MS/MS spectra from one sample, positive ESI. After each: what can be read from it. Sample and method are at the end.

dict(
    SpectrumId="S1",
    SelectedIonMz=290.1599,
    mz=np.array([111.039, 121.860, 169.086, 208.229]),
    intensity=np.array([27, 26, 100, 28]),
    ann=["", "", "C9H13O3+", ""]
)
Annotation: Likely formula C13H20O6 ([M+NH4]+, ion C13H24NO6+). A better scan would help confirm this. Elutes at 895 s. Collision energy 30.

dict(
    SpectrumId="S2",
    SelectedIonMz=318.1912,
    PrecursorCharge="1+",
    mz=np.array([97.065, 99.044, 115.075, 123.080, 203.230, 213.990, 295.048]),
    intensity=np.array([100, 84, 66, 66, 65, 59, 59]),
    ann=["C6H9O+", "C5H7O2+", "C6H11O2+", "C8H11O+", "", "", ""]
)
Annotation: Tentative composition C15H28NO6+. A better scan would help confirm this. Elutes at 895 s. Collision energy 30.

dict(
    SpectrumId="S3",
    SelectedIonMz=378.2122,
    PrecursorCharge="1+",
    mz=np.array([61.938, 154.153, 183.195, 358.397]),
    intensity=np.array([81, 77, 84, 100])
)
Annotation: Tentative composition C17H32NO8+. A better scan would help confirm this. Much of the strong signal is not assigned to this ion. Elutes at 896 s. Collision energy 30.

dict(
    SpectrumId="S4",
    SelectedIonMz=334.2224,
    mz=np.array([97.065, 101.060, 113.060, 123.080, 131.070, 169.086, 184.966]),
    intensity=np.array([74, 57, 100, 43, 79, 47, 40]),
    ann=["C6H9O+", "C5H9O2+", "C6H9O2+", "C8H11O+", "C6H11O3+", "C9H13O3+", ""]
)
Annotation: Likely formula C16H28O6 ([M+NH4]+, ion C16H32NO6+). The spectrum may be mixed. Elutes at 892 s. Collision energy 30.

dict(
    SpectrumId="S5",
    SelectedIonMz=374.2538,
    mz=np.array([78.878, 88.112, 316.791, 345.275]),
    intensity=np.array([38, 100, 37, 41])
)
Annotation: Tentative composition C19H36NO6+. A better scan would help confirm this. Much of the strong signal is not assigned to this ion. The spectrum may be mixed. Elutes at 895 s. Collision energy 30.

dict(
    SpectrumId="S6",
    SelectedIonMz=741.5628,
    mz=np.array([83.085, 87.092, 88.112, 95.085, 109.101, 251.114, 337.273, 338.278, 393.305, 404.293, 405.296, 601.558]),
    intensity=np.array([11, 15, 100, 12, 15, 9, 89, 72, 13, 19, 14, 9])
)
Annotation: The ion is C42H79NO7P+. What was isolated is the M+1 isotope of that ion. Elutes at 894 s. Collision energy 30.

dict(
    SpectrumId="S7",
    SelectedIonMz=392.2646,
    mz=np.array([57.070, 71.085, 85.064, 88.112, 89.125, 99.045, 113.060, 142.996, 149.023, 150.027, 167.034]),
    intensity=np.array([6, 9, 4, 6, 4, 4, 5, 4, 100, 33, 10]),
    ann=["C4H9+", "C5H11+", "C5H9O+", "C5H14N+", "", "", "C6H9O2+", "", "C8H5O3+", "", "C8H7O4+"]
)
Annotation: Tentative composition C19H38NO7+. Another ion of the same compound would help confirm this. The spectrum may be mixed. Elutes at 892 s. Collision energy 30.

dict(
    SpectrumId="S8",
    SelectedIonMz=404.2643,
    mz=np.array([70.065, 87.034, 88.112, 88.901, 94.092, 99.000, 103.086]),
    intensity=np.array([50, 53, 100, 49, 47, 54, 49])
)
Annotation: Tentative composition C20H38NO7+. A better scan would help confirm this. Much of the strong signal is not assigned to this ion. Elutes at 897 s. Collision energy 30.

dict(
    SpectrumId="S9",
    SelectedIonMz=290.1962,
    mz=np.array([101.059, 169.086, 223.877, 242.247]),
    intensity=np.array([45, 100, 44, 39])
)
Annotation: Tentative composition C14H28NO5+. A better scan would help confirm this. Much of the strong signal is not assigned to this ion. The spectrum may be mixed. Elutes at 892 s. Collision energy 30.

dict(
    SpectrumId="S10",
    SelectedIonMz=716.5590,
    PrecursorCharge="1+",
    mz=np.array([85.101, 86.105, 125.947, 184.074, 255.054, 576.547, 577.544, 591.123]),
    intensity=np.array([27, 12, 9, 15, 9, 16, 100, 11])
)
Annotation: Tentative composition C40H79NO7P+. A better scan would help confirm this. Elutes at 892 s. Collision energy 30.

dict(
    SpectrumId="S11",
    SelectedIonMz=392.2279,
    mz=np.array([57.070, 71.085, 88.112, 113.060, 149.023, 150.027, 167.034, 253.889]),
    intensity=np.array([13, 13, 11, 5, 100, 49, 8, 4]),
    ann=["C4H9+", "C5H11+", "", "C6H9O2+", "C8H5O3+", "", "C8H7O4+", ""]
)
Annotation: Tentative composition C18H34NO8+. This spectrum alone may not be enough to confirm it. The spectrum may be mixed. Elutes at 893 s. Collision energy 30.

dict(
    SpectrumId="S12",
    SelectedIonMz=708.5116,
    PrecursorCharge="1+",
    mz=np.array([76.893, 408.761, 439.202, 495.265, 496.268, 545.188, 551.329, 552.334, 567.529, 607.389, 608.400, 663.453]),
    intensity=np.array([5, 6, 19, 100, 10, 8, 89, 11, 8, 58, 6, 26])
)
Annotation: Precursor loses C2H7N to 663.453. Candidate ion formulas, none certain: C44H71NO4P+ (65% of fragment height). Elutes at 893 s. Collision energy 30.

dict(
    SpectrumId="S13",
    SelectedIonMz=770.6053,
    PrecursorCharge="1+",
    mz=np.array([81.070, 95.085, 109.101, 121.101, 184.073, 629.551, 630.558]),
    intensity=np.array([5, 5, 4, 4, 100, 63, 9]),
    ann=["C6H9+", "C7H11+", "C8H13+", "", "C5H15NO4P+", "C41H73O4+", "C37H77NO4P+"]
)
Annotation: Likely the lipid PC O-36:3 (C44H84NO7P, [M+H]+). The spectrum may be mixed. Elutes at 897 s. Collision energy 30.

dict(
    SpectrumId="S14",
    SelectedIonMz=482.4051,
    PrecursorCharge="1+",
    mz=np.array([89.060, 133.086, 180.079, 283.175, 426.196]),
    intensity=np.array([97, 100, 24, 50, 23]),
    ann=["", "", "", "C12H27O7+", ""]
)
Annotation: Likely formula C25H52O7 ([M+NH4]+, ion C25H56NO7+). A better scan would help confirm this. Elutes at 892 s. Collision energy 30.
Chance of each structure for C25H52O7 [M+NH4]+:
- CCCCCCCCCCCCCOCCOCCOCCOCCOCCOCCO (0.34)
- none of these (0.66)

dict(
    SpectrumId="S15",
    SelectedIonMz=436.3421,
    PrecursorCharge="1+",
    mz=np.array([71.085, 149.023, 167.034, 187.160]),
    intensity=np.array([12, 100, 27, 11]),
    ann=["C5H11+", "C8H5O3+", "C8H7O4+", ""]
)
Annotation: Likely formula C26H42O4 ([M+NH4]+, ion C26H46NO4+). Likely class: Benzene and substituted derivatives. Elutes at 897 s. Collision energy 30.
Chance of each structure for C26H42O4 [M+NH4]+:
- Dinonyl phthalate, CCCCCCCCCOC(=O)c1ccccc1C(=O)OCCCCCCCCC (0.11)
- Octyl decyl phthalate, CCCCCCCCCCOC(=O)c1ccccc1C(=O)OCCCCCCCC (0.05)
- 1-O-heptyl 2-O-undecyl benzene-1,2-dicarboxylate, CCCCCCCCCCCOC(=O)c1ccccc1C(=O)OCCCCCCC (0.04)
- bis(2-ethylheptyl) benzene-1,2-dicarboxylate, CCCCCC(CC)COC(=O)c1ccccc1C(=O)OCC(CC)CCCCC (0.03)
- none of these (0.77)

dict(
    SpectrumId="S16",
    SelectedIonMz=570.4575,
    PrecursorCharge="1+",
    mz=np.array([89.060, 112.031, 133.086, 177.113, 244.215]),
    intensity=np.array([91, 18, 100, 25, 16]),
    ann=["C4H9O2+", "", "C6H13O3+", "C8H17O4+", ""]
)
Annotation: Tentative composition C29H64NO9+. A better scan would help confirm this. Elutes at 894 s. Collision energy 30.

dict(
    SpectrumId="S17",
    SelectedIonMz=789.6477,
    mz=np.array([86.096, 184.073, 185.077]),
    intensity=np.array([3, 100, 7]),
    ann=["", "C5H15NO4P+", ""]
)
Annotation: Tentative composition C44H90N2O7P+. The spectrum may be mixed. Elutes at 895 s. Collision energy 30.

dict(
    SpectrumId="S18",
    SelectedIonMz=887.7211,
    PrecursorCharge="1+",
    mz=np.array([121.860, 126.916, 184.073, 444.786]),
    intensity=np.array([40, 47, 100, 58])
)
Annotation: Likely formula C50H96NO8P ([M+NH4]+, ion C50H100N2O8P+). Much of the strong signal is not assigned to this ion. Elutes at 895 s. Collision energy 30.

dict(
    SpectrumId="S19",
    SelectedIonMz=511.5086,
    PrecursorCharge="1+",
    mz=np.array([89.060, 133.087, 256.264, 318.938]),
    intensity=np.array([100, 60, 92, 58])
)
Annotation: Likely formula C33H66O3 ([M+H]+, ion C33H67O3+). A better scan would help confirm this. Elutes at 896 s. Collision energy 30.

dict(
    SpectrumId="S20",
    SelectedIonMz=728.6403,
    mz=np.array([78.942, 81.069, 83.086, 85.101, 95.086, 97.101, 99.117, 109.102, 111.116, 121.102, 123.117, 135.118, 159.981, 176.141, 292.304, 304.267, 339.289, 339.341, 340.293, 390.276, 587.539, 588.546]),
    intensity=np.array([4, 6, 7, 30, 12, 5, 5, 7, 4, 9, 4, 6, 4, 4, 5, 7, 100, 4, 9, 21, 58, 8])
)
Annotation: By mass alone: 97.101 C7H13+, 95.086 C7H11+, 85.101 C6H13+, 83.086 C6H11+, 81.069 C6H9+. The spectrum may be mixed. Elutes at 895 s. Collision energy 30.

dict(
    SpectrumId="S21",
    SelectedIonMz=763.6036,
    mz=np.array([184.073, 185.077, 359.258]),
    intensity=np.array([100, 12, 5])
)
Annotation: Likely the lipid PC 34:0 (C42H84NO8P, [M+H]+). What was isolated is the M+1 isotope of that ion. Elutes at 897 s. Collision energy 30.

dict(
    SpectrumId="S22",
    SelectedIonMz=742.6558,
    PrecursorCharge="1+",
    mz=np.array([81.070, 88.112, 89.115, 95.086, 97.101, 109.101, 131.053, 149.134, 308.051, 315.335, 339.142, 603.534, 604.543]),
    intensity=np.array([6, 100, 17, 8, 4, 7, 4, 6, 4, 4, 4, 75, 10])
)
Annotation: By mass alone: 109.101 C8H13+, 95.086 C7H11+, 88.112 C5H14N+, 81.070 C6H9+. Elutes at 895 s. Collision energy 30.

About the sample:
Acquired on: Thermo Orbitrap ID-X Tribrid
Method: positive mode lipidomics, C18
Run type: pooled QC
Sample: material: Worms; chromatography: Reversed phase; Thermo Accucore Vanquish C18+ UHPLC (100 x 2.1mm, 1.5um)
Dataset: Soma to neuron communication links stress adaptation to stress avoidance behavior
